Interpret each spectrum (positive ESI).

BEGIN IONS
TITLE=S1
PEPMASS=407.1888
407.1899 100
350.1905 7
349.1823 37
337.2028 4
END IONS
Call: Tentative composition C16H32NaO10+. tR 2.9 min.

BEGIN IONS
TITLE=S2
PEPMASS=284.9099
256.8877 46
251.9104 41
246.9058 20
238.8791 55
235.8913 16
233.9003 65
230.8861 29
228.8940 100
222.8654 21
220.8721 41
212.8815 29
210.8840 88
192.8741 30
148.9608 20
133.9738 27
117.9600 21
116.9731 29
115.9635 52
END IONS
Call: Likely inorganic or metal-containing ion. tR 10.4 min.

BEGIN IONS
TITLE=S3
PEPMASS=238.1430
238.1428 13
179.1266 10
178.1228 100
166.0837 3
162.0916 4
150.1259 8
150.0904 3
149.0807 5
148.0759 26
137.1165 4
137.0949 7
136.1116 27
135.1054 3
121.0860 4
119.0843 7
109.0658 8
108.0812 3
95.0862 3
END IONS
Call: C13H20NO3+; most likely C13H19NO3 as [M+H]+. No structure assigned. tR 5.0 min.
Peak assignments: m/z 238.1428 C13H20NO3+ precursor | m/z 178.1228 C11H16NO+ (loss of C2H4O2) | m/z 162.0916 C10H12NO+ (loss of C3H8O2) | m/z 148.0759 C9H10NO+ (loss of C4H10O2) | m/z 137.0949 C9H13O+ | m/z 136.1116 C9H14N+ | m/z 121.0860 C5H13O3+ | m/z 119.0843 C9H11+ | m/z 109.0658 C7H9O+

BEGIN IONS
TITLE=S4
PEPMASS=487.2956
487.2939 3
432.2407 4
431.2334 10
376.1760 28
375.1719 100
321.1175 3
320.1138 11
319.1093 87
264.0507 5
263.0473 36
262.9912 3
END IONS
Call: Tentatively CC(C)(C)c1cc2c(c(C(C)(C)C)c1)OP(=O)(O)Oc1c(cc(C(C)(C)C)cc1C(C)(C)C)C2 (C29H43O4P, [M+H]+). tR 7.7 min.
Chance of each structure for C29H43O4P [M+H]+: CC(C)(C)c1cc2c(c(C(C)(C)C)c1)OP(=O)(O)Oc1c(cc(C(C)(C)C)cc1C(C)(C)C)C2 (0.53) | CC(C)(C)c1ccc2c(C(C)(C)C)c1Cc1c(C(C)(C)C)ccc(c1C(C)(C)C)OP(=O)(O)O2 (0.04) | COP1(=O)Oc2c(cc(C(C)(C)C)cc2C(C)(C)C)-c2cc(C(C)(C)C)cc(C(C)(C)C)c2O1 (0.04) | CC(C)(C)c1cc2c(c(C(C)(C)C)c1)Cc1c(cc(C(C)(C)C)cc1C(C)(C)C)OP(=O)(O)O2 (0.04) | other (0.35)
Peak assignments: m/z 487.2939 C29H44O4P+ precursor | m/z 431.2334 C25H36O4P+ (loss of C4H8) | m/z 375.1719 C21H28O4P+ | m/z 319.1093 C17H20O4P+

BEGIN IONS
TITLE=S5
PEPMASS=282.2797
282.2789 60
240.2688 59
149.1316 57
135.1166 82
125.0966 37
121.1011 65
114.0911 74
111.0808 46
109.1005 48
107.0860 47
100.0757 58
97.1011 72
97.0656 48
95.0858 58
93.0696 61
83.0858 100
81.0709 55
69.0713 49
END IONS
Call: A weak lead: FA 18:1 amide, C18H35NO, [M+H]+. tR 8.0 min.
Peak assignments: m/z 282.2789 C18H36NO+ precursor | m/z 240.2688 C16H34N+ (loss of C2H2O) | m/z 149.1316 C11H17+ | m/z 135.1166 C10H15+ | m/z 125.0966 C8H13O+ | m/z 121.1011 C9H13+ | m/z 114.0911 C6H12NO+ | m/z 111.0808 C7H11O+ | m/z 109.1005 C8H13+ | m/z 107.0860 C8H11+ | m/z 100.0757 C5H10NO+ | m/z 97.1011 C7H13+ | m/z 97.0656 C6H9O+ | m/z 95.0858 C7H11+ | m/z 93.0696 C7H9+ | m/z 83.0858 C6H11+ | m/z 81.0709 C6H9+

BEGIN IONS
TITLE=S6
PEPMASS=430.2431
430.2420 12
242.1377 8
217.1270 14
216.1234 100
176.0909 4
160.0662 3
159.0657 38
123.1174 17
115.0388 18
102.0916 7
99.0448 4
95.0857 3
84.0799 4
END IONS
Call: Likely COC(=O)CCC(=O)OCCN1C(C)(C)CC(OC(=O)CCC(=O)OC)CC1(C)C (C21H35NO8, [M+H]+). Likely class: Carboxylic acids and derivatives. tR 3.4 min.
Chance of each structure for C21H35NO8 [M+H]+: COC(=O)CCC(=O)OCCN1C(C)(C)CC(OC(=O)CCC(=O)OC)CC1(C)C (0.78) | other (0.22)
Peak assignments: m/z 430.2420 C21H36NO8+ precursor | m/z 242.1377 C12H20NO4+ | m/z 216.1234 C10H18NO4+ | m/z 159.0657 C7H11O4+ (piece *CCOC(=O)CCC(=O)OC) | m/z 123.1174 C9H15+ | m/z 115.0388 C5H7O3+ (piece *C(=O)CCC(=O)OC) | m/z 102.0916 C5H12NO+ | m/z 84.0799 C5H10N+ tetrahydropyridinium (piperidine type)

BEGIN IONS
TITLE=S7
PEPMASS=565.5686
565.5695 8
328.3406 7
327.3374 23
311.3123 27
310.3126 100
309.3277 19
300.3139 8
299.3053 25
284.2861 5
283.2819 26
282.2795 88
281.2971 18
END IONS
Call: Tentative composition C36H73N2O2+. The call may need more than this one scan. tR 9.5 min.

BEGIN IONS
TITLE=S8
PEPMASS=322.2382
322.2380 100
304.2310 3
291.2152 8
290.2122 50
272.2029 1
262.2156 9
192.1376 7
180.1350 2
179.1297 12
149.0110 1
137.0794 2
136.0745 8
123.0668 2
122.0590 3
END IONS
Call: Tentatively methyl 12-(5-hydroxy-6-methyl-2-pyridinyl)dodecanoate, COC(=O)CCCCCCCCCCCc1ccc(O)c(C)n1 or a related isomer (C19H31NO3, [M+H]+). tR 4.8 min.
Chance of each structure for C19H31NO3 [M+H]+: methyl 12-(5-hydroxy-6-methyl-2-pyridinyl)dodecanoate, COC(=O)CCCCCCCCCCCc1ccc(O)c(C)n1 (0.27) | other (0.73)
Peak assignments: m/z 322.2380 C19H32NO3+ precursor | m/z 290.2122 C18H28NO2+ (loss of CH4O) | m/z 262.2156 C17H28NO+ (loss of C2H4O2) | m/z 192.1376 C12H18NO+ | m/z 179.1297 C11H17NO+• | m/z 136.0745 C8H10NO+ | m/z 122.0590 C7H8NO+

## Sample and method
Instrument: impact
Method: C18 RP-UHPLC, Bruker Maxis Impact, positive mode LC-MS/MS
Run type: blank
Keywords: GNPS, Metabolomics, mus musculus
